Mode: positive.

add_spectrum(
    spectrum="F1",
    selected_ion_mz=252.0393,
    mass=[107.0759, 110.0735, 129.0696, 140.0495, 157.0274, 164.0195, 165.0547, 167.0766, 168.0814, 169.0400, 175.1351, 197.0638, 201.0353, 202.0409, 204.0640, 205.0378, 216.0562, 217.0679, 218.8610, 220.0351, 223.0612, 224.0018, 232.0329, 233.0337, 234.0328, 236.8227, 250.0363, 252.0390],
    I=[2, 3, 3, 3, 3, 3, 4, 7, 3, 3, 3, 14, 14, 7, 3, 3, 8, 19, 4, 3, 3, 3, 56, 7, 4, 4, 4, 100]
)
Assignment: Mass differences fit HF to 232.0329. Elutes at 5.3 min.

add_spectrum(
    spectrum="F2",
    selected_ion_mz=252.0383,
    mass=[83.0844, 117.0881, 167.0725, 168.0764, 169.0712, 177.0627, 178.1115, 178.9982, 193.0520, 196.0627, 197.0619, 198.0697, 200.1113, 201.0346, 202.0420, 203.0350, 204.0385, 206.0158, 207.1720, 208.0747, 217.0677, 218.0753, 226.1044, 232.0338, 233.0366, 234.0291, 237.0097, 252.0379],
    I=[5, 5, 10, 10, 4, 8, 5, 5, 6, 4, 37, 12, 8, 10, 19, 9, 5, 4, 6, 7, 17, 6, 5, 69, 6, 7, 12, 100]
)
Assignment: Mass differences fit H2O to 234.0291. Elutes at 5.3 min.

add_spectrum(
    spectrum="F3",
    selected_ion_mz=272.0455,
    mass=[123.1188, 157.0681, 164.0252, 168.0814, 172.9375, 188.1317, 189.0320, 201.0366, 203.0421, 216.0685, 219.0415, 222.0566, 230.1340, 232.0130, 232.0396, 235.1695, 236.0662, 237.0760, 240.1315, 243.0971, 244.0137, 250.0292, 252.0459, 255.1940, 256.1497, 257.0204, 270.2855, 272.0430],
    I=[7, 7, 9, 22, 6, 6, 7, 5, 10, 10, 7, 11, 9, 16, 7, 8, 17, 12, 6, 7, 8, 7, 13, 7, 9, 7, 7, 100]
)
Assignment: Best ion formula, uncertain: C13H10ClF3N+. Elutes at 5.3 min.

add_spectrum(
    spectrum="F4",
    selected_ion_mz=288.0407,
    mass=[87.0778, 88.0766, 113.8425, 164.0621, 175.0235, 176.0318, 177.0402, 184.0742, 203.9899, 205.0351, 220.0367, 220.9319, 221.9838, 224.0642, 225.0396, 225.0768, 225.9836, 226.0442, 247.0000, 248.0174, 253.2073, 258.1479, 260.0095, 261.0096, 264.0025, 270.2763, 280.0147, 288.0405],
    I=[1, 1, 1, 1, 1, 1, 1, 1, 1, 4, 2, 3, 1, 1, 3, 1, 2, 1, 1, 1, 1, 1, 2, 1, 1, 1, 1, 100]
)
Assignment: Mass differences fit C2H4 to 260.0095. Low-mass fragments fit 88.0766 C4H10NO+. Elutes at 5.3 min.

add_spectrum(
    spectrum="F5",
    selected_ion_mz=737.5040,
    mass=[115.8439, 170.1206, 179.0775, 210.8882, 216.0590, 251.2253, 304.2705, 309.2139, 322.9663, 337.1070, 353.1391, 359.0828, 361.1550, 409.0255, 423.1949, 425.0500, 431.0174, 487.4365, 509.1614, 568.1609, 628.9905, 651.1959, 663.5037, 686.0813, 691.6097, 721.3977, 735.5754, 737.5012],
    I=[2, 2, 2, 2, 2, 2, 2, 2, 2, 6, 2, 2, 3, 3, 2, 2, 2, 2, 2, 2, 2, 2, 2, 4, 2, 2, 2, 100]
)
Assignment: Ion formula C36H74NaO13+; adduct and structure open. This ion alone may not settle the call. Elutes at 5.4 min.

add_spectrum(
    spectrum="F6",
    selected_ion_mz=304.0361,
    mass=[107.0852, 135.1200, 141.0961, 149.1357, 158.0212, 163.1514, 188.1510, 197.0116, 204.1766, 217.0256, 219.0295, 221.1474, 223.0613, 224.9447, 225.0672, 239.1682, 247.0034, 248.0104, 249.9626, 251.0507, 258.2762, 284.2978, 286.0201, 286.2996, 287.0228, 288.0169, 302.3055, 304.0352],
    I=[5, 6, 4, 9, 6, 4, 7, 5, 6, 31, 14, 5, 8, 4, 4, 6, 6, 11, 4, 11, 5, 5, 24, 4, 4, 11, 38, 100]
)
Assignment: Best ion formula, uncertain: C13H10ClF3NO2+. This scan alone may not settle the call. Elutes at 5.4 min.

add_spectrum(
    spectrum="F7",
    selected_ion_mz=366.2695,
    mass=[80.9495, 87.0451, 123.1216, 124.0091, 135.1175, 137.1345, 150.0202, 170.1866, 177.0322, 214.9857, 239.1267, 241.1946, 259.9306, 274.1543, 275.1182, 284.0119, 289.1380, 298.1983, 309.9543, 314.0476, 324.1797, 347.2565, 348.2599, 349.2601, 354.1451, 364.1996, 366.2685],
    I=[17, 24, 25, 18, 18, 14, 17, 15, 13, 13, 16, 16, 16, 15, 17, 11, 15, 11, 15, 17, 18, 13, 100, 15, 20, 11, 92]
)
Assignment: Mass differences fit H2O to 348.2599. Low-mass fragments fit 135.1175 C10H15+, 87.0451 C4H7O2+. Elutes at 5.6 min.

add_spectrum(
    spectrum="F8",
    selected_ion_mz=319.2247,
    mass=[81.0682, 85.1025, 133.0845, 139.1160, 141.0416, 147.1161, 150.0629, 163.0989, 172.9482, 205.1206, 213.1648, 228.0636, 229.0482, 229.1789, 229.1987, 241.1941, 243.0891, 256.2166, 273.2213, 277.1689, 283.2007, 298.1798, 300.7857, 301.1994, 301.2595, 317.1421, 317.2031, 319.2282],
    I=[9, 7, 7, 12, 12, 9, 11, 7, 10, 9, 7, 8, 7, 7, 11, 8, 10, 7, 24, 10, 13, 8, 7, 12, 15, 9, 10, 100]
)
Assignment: Best ion formula, uncertain: C20H31O3+. This scan alone may not settle the call. Elutes at 5.6 min.

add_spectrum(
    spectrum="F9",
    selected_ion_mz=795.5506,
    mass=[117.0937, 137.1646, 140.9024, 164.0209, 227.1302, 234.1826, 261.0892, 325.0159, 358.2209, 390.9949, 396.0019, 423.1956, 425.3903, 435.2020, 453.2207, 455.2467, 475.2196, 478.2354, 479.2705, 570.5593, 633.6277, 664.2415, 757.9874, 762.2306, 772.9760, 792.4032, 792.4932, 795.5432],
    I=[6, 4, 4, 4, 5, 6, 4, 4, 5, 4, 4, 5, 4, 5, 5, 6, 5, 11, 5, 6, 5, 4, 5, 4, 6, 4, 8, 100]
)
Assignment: Best ion formula, uncertain: C39H80NaO14+. This ion alone may not settle the call. Elutes at 5.6 min.

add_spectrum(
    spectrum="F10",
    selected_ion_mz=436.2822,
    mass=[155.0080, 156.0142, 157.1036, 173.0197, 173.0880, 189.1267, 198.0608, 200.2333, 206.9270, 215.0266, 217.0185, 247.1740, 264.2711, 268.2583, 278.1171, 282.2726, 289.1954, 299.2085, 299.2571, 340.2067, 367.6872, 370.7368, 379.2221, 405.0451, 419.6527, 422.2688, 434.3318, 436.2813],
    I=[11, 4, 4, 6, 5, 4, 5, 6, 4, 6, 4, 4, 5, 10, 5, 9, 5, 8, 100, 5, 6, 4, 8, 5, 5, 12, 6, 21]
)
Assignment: Best ion formula, uncertain: C21H43NO6P+. This scan alone may not settle the call. Elutes at 5.7 min.
Peaks: m/z 173.0197 C3H10O6P+; m/z 189.1267 C13H17O+; m/z 278.1171 C11H21NO5P+; m/z 299.2571 C18H35O3+; m/z 379.2221 C18H36O6P+ (loss of C3H7N); m/z 422.2688 C20H41NO6P+ (loss of CH2); m/z 436.2813 precursor

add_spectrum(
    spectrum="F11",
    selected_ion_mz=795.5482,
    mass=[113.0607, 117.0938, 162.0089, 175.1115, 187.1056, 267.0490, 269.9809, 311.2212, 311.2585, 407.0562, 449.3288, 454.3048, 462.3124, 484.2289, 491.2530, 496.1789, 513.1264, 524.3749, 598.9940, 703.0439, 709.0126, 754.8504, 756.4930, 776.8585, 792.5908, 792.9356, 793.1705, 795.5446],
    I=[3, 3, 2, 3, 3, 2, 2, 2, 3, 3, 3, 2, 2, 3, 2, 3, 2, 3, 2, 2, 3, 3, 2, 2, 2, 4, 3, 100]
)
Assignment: Best ion formula, uncertain: C39H80NaO14+. This ion alone may not settle the call. Elutes at 5.7 min.

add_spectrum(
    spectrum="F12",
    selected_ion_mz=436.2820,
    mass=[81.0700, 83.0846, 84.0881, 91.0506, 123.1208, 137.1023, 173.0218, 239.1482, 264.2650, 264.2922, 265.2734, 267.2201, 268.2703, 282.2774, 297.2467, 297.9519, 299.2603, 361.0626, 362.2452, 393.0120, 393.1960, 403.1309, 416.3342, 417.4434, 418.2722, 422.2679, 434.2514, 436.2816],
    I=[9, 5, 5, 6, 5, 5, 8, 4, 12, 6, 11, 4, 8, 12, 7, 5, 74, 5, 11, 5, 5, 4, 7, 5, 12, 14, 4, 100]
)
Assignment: Best ion formula, uncertain: C21H43NO6P+. This scan alone may not settle the call. Elutes at 5.7 min.
Peaks: m/z 81.0700 C6H9+; m/z 83.0846 C6H11+; m/z 173.0218 C3H10O6P+; m/z 282.2774 C18H36NO+; m/z 299.2603 C18H35O3+; m/z 362.2452 C18H37NO4P+ (loss of C3H6O2); m/z 418.2722 C21H41NO5P+ (loss of H2O); m/z 422.2679 C20H41NO6P+ (loss of CH2); m/z 436.2816 precursor

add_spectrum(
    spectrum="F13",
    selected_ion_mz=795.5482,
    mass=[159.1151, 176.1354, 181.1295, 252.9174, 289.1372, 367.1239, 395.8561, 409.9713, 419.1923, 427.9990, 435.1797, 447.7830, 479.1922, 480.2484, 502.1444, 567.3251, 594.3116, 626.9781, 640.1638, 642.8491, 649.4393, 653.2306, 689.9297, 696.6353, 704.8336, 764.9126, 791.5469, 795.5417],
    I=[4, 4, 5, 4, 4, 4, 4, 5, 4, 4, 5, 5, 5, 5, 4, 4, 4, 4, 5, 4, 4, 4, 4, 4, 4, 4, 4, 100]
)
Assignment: Best ion formula, uncertain: C39H80NaO14+. This ion alone may not settle the call. Elutes at 5.7 min.

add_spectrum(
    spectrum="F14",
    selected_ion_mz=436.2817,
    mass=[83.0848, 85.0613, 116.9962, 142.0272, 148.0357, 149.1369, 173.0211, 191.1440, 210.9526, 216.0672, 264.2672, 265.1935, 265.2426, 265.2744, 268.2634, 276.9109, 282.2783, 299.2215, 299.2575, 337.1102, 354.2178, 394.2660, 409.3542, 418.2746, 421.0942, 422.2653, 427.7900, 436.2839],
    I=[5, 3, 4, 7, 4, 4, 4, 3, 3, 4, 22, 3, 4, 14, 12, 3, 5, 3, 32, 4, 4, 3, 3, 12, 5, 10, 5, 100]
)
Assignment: Best ion formula, uncertain: C21H43NO6P+. This scan alone may not settle the call. Elutes at 5.7 min.
Peaks: m/z 83.0848 C6H11+; m/z 142.0272 C2H9NO4P+; m/z 173.0211 C3H10O6P+; m/z 191.1440 C13H19O+; m/z 264.2672 C18H34N+; m/z 265.1935 C13H30O3P+; m/z 268.2634 C17H34NO+; m/z 282.2783 C18H36NO+; m/z 299.2575 C18H35O3+; m/z 354.2178 C19H33NO3P+ (loss of C2H10O3); m/z 418.2746 C21H41NO5P+ (loss of H2O); m/z 422.2653 C20H41NO6P+ (loss of CH2); m/z 436.2839 precursor

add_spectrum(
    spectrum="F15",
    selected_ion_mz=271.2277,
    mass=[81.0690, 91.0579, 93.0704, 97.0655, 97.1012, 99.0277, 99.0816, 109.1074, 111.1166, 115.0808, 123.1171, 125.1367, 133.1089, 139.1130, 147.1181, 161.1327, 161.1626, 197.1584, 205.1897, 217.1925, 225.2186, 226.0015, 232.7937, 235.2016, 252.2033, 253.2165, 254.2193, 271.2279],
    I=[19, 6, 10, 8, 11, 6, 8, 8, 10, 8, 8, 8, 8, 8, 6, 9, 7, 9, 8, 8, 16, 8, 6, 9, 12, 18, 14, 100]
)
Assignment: Best ion formula, uncertain: C16H31O3+. Elutes at 5.7 min.

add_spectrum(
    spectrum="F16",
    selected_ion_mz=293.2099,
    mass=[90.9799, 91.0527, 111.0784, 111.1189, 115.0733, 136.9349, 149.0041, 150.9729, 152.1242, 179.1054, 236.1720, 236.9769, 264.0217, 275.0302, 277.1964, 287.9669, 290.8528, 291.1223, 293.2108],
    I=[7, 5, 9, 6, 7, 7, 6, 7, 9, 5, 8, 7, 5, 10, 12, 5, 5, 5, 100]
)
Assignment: Best ion formula, uncertain: C16H30NaO3+. This ion alone may not settle the call. Elutes at 5.7 min.

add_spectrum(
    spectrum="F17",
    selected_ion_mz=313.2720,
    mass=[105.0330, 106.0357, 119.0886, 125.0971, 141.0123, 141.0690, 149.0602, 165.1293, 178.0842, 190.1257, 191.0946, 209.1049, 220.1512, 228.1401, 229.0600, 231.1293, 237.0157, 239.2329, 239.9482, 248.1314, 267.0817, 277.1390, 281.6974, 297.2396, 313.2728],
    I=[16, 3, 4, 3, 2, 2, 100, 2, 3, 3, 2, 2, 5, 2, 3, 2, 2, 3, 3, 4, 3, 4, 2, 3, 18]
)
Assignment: Tentative formulas, best first: C19H37O3+ 0.37. Elutes at 5.8 min.

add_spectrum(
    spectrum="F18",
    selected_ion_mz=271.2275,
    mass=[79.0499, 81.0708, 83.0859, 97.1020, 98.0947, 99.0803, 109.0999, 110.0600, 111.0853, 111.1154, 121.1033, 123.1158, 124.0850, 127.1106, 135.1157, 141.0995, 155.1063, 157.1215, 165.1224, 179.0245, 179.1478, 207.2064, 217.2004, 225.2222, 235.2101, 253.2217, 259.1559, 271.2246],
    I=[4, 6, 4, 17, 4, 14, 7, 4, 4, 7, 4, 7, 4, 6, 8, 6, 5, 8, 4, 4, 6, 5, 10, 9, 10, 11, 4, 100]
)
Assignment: Ion formula C16H31O3+; adduct and structure open. Elutes at 5.8 min.

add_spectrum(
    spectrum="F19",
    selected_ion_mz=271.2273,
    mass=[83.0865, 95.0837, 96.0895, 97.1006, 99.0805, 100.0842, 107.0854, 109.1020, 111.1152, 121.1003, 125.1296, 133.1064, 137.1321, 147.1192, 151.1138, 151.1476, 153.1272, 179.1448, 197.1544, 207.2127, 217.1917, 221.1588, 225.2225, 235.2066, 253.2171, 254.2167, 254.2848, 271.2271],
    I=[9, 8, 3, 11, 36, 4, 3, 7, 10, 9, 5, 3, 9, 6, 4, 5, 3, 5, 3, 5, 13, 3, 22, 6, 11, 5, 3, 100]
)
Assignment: Ion C16H31O3+, likely [M+H]+ of C16H30O3; structure open. Elutes at 5.8 min.
Peaks: m/z 83.0865 C6H11+; m/z 97.1006 C7H13+; m/z 99.0805 C6H11O+; m/z 107.0854 C8H11+; m/z 109.1020 C8H13+; m/z 121.1003 C9H13+; m/z 137.1321 C10H17+; m/z 151.1476 C11H19+; m/z 153.1272 C10H17O+; m/z 197.1544 C12H21O2+ (loss of C4H10O); m/z 225.2225 C15H29O+ (loss of CH2O2); m/z 235.2066 C16H27O+ (loss of 2 H2O); m/z 253.2171 C16H29O2+ (loss of H2O); m/z 271.2271 precursor

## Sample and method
Organism or sample type: Homo sapiens
Mass spectrometer: impact
Method: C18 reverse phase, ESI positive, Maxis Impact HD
Extract: ethanol-water (9:1)
Material: feces
Clinical group: healthy
Time: day 6
Data set: Malawi Legume Study
Keywords: Stool, metabolomics
